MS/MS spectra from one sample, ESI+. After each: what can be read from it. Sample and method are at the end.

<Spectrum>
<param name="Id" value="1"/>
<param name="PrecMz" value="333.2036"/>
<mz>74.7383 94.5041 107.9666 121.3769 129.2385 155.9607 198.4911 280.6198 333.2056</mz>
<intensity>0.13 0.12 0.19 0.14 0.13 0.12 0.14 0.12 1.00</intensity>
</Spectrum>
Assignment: Composition C18H30NaO4+; not identified further. Another ion of the same compound would help confirm this. Some main peaks are unassigned, so the spectrum may be mixed. tR 17.3 min. Energy setting: 30.

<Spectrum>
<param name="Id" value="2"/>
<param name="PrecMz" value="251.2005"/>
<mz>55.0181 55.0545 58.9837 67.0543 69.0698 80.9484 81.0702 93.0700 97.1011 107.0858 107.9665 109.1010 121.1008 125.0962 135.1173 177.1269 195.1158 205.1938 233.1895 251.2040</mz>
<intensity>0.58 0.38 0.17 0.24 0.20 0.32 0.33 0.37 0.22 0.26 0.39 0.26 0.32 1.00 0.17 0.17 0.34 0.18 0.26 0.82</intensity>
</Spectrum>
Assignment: Precursor loses H2O to 233.1895. By mass alone: 135.1173 C10H15+, 125.0962 C8H13O+, 121.1008 C9H13+, 109.1010 C8H13+, 107.0858 C8H11+, 97.1011 C7H13+, 93.0700 C7H9+, 81.0702 C6H9+, 69.0698 C5H9+, 67.0543 C5H7+, 55.0545 C4H7+, 55.0181 C3H3O+. No formula scored well. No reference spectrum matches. tR 17.3 min. Energy setting: 30.

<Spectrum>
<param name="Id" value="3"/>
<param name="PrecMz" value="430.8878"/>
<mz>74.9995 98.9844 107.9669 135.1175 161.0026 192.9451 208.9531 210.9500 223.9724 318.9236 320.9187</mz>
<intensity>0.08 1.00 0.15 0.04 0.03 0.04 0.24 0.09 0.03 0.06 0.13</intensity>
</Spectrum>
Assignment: Likely inorganic or metal-containing ion. (p = 0.80). tR 17.0 min. Energy setting: 30.

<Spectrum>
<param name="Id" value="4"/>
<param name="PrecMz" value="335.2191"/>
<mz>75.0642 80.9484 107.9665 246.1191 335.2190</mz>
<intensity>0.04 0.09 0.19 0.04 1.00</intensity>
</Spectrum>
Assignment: Composition C18H32NaO4+; not identified further. Another ion of the same compound would help confirm this. tR 17.9 min. Energy setting: 30.

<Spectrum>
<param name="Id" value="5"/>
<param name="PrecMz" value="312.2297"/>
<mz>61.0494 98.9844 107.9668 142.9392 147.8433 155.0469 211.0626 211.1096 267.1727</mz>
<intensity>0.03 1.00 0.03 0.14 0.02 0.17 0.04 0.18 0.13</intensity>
<ann>"" "C2H4KO2+" "" "" "" "C6H12KO2+" "" "C10H20KO2+" "C14H28KO2+ loss of C2H7N"</ann>
</Spectrum>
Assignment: [M+K]+ of C16H35NO2; a weak lead is Lauryldiethanolamine, CCCCCCCCCCCCN(CCO)CCO or something close to it. Another ion of the same compound would help confirm this. (p = 0.57). tR 17.3 min. Energy setting: 30.

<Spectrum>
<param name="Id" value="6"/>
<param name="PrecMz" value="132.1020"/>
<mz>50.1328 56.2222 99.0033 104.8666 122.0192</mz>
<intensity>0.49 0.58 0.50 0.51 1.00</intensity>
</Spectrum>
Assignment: Composition C6H14NO2+; not identified further. Some main peaks are unassigned, so the spectrum may be mixed. tR 18.0 min. Energy setting: 30.

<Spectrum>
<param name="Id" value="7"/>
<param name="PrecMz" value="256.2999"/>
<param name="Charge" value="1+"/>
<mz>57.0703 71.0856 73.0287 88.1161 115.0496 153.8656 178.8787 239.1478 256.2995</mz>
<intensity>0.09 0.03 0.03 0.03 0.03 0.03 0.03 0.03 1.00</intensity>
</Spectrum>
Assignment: Composition C17H38N+; not identified further. tR 17.6 min. Energy setting: 30.

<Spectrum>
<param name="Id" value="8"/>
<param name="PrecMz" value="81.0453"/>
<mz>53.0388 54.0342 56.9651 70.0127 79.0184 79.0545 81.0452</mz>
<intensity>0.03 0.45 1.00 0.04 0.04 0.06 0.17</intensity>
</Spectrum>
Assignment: Precursor loses HCN to 54.0342. By mass alone: 54.0342 C3H4N+. No formula scored well. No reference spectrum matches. The spectrum may be mixed. tR 16.8 min. Energy setting: 30.

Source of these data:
Instrument: Thermo Q Exactive Orbitrap
Run type: pooled QC
Run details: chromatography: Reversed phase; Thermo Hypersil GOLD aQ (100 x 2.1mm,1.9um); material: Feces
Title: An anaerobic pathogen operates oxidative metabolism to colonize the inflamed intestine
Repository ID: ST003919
